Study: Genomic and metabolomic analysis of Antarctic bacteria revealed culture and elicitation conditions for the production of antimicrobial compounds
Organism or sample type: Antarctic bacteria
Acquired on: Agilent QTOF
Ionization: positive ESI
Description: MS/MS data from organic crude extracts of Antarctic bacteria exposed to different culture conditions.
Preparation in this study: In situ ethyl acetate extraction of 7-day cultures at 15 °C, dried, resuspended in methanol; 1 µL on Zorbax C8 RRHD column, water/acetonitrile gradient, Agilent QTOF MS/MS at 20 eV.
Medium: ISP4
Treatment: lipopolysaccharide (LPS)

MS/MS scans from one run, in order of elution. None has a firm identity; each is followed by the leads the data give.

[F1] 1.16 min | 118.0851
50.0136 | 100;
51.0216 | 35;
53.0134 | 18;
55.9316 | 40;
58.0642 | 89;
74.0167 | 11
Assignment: Fragment formulas: 58.0642 C3H8N+, 51.0216 C4H3+. Tentative composition C5H12NO2+.

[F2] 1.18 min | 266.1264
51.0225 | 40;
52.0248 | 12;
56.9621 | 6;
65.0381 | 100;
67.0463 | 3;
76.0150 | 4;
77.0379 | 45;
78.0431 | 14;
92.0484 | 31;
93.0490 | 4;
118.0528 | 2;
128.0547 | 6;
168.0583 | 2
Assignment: Fragments: 92.0484 C6H6N+, 77.0379 C6H5+, 65.0381 C5H5+, 51.0225 C4H3+. C16H16N3O+; most likely C16H15N3O as [M+H]+. No structure assigned.

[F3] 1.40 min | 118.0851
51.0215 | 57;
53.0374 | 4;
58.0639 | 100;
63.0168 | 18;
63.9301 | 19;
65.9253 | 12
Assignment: Composition C5H12NO2+; not identified further. A better scan would help confirm this.

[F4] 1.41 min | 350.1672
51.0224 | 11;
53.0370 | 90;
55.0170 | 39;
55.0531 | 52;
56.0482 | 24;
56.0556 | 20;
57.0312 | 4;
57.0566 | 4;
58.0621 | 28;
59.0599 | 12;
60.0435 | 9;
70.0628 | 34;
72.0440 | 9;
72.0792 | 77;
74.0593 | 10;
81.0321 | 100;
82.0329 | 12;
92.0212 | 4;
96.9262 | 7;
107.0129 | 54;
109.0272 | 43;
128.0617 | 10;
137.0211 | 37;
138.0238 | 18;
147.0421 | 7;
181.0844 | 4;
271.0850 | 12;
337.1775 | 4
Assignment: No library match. No confident formula. Small ions: 72.0792 C4H10N+, 59.0599 C2H7N2+, 56.0482 C3H6N+, 55.0531 C4H7+, 55.0170 C3H3O+.

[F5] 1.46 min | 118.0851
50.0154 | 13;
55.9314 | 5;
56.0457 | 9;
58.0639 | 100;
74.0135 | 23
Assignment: Tentative composition C5H12NO2+. Likely class: Carboxylic acids and derivatives.

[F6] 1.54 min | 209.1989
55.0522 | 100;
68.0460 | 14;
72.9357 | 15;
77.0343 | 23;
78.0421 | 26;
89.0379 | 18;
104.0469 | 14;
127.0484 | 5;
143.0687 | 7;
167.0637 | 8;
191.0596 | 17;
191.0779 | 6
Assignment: Composition C13H25N2+; not identified further. A better scan would help confirm this. Some main peaks are unassigned, so the spectrum may be mixed.

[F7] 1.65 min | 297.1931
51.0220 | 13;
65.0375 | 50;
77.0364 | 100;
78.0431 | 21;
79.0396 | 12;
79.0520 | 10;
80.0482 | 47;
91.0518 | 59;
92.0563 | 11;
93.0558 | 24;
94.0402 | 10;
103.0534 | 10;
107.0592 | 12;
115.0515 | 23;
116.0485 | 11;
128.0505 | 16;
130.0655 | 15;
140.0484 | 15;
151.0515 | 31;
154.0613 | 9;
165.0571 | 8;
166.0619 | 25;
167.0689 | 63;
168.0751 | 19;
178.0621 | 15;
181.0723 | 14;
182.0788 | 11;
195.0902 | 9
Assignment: Tentative composition C19H25N2O+. A better scan would help confirm this. Some main peaks are unassigned, so the spectrum may be mixed.

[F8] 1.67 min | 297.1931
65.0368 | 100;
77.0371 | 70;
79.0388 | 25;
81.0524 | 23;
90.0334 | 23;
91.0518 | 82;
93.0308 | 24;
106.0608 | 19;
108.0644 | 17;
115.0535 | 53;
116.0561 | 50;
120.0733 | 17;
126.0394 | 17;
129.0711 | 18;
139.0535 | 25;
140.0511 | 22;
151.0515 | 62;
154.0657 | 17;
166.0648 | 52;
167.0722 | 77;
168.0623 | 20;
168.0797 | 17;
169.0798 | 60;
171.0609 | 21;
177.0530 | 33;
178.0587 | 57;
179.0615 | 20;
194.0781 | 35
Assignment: Tentative composition C19H25N2O+. A better scan would help confirm this. Some main peaks are unassigned, so the spectrum may be mixed.

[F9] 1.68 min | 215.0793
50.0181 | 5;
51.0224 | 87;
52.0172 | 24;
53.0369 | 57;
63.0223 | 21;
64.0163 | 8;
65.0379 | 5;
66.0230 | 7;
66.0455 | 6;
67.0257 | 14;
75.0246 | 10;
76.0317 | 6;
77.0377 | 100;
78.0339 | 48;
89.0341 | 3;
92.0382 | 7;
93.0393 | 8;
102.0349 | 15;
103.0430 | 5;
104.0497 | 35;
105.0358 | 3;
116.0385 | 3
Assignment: Assigned ions: 77.0377 C6H5+, 53.0369 C4H5+, 51.0224 C4H3+. Tentative composition C12H11N2O2+.

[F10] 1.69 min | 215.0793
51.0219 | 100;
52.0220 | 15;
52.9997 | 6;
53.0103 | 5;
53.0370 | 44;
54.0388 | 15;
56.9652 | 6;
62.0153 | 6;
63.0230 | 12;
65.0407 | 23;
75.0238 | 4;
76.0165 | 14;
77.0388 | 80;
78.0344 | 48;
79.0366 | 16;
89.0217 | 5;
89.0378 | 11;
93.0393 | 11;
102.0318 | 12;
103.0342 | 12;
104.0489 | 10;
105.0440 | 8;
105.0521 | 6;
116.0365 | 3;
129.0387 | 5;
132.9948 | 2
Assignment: Assigned ions: 78.0344 C5H4N+, 77.0388 C6H5+, 53.0370 C4H5+, 51.0219 C4H3+. Tentative composition C12H11N2O2+.

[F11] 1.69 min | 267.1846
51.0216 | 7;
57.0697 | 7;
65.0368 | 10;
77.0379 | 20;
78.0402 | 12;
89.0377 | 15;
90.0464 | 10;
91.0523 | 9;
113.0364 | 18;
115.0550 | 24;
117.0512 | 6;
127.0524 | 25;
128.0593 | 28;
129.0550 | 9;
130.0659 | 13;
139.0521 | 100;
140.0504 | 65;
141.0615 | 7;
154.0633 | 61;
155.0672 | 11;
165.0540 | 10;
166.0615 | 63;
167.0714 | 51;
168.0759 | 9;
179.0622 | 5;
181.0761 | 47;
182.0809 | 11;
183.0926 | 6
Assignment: Likely calcium adduct ion: CaC14H29NO+.

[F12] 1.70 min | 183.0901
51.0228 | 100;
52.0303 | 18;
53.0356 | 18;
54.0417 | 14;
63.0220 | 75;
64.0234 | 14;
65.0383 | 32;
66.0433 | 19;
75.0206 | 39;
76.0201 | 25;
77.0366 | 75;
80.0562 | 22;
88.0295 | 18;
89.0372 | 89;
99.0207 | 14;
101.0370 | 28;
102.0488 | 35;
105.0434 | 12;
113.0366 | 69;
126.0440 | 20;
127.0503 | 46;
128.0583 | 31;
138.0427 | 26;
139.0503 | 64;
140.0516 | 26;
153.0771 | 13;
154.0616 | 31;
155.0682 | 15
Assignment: Composition C12H11N2+; not identified further. A better scan would help confirm this. Some main peaks are unassigned, so the spectrum may be mixed.

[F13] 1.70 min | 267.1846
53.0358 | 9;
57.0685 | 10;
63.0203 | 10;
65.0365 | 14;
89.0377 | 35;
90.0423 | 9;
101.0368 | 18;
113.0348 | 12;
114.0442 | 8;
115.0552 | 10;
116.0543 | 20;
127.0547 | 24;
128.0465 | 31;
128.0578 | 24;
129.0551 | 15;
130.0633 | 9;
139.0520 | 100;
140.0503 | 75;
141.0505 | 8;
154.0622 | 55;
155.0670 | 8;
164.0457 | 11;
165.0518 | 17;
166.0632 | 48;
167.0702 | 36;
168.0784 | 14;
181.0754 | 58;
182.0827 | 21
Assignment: Likely calcium adduct ion: CaC14H29NO+.

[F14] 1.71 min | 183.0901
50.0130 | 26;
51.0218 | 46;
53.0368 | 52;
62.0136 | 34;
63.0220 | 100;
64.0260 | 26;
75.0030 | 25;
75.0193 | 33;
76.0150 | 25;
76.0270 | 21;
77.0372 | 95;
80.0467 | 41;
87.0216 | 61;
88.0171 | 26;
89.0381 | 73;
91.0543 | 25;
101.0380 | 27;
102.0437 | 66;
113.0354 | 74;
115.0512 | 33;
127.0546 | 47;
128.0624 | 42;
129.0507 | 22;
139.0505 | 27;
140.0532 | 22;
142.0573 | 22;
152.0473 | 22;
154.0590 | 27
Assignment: Assigned ions: 89.0381 C7H5+, 77.0372 C6H5+, 63.0220 C5H3+, 53.0368 C4H5+. C12H11N2+; most likely C12H10N2 as [M+H]+. No structure assigned.

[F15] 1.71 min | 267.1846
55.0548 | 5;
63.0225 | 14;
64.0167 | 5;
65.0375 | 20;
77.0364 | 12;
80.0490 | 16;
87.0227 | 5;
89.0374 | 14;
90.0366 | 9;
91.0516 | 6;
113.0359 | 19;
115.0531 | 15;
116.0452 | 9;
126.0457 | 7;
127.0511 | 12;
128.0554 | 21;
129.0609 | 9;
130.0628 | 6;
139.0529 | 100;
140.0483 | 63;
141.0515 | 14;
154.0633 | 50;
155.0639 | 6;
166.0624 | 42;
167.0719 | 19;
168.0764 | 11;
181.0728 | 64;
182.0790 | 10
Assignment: Likely calcium adduct ion: CaC14H29NO+.
